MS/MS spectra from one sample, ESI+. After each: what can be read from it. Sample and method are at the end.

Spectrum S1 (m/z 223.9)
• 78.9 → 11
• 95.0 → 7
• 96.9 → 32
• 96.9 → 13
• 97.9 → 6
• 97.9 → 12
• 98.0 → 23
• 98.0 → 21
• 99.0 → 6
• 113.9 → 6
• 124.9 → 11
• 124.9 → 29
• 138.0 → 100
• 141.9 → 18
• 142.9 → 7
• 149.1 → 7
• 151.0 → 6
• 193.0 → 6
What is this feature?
Likely inorganic or metal-containing ion. RT = 102 s

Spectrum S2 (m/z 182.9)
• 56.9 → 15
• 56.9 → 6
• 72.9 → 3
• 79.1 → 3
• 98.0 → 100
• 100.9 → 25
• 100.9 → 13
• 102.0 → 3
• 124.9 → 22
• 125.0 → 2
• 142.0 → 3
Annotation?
Likely inorganic or metal-containing ion. RT = 103 s

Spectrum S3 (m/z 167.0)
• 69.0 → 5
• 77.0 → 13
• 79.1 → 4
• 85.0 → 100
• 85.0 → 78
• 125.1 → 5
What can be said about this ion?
Likely inorganic or metal-containing ion. This scan alone may not settle the call. RT = 408 s

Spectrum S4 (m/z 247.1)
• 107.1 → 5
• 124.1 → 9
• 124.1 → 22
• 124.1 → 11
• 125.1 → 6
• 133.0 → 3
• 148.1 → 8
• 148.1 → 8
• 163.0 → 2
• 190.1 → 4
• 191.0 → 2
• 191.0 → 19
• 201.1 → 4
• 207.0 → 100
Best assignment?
Likely siloxane background ion. RT = 794 s

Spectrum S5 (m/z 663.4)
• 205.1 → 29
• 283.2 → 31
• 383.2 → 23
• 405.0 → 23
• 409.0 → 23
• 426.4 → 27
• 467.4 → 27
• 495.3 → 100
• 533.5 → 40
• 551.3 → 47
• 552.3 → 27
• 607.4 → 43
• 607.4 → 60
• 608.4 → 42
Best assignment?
Tentatively Tris(2,4-di-tert-butylphenyl)phosphate, CC(C)(C)c1ccc(OP(=O)(Oc2ccc(C(C)(C)C)cc2C(C)(C)C)Oc2ccc(C(C)(C)C)cc2C(C)(C)C)c(C(C)(C)C)c1 (C42H63O4P, [M+H]+). This scan alone may not settle the call. RT = 943 s.
Ranked candidates for C42H63O4P [M+H]+: Tris(2,4-di-tert-butylphenyl)phosphate, CC(C)(C)c1ccc(OP(=O)(Oc2ccc(C(C)(C)C)cc2C(C)(C)C)Oc2ccc(C(C)(C)C)cc2C(C)(C)C)c(C(C)(C)C)c1 (0.67); not listed (0.33)

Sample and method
Source given for the study: cover crops
Preparation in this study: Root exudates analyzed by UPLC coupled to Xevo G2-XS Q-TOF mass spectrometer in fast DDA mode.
Material: root exudate
Data set: CoverCrop RootExudates LCMS/MS DDA
Tags: cover crops
Repository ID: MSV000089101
